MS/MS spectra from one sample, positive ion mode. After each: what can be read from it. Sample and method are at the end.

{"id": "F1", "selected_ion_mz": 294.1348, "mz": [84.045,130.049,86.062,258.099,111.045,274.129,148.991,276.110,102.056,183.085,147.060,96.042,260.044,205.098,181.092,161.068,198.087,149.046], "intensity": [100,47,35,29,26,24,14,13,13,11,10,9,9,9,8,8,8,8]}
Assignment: Best ion formula, uncertain: C15H20NO5+. This scan alone may not settle the call. RT = 1.9 min.
Fragment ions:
84.045 = C4H6NO+
86.062 = C4H8NO+
102.056 = C4H8NO2+ (C11H12O3 lost)
111.045 = C6H7O2+ (C9H13NO3 lost)
130.049 = C5H8NO3+ (C10H12O2 lost)
149.046 = C5H9O5+ (C10H11N lost)

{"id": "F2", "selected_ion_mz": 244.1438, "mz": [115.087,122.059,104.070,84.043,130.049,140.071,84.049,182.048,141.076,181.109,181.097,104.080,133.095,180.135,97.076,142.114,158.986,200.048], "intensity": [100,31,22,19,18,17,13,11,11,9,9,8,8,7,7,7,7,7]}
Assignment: Small ions: 115.087 C5H11N2O+, 104.080 C3H10N3O+. No confident formula. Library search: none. RT = 1.8 min

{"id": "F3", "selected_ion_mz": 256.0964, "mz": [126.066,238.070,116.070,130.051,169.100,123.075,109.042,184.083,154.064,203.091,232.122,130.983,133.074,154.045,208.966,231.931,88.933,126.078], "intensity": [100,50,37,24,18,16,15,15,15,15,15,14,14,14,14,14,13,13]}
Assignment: Small ions: 116.070 C5H10NO2+. No confident formula. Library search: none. RT = 1.9 min
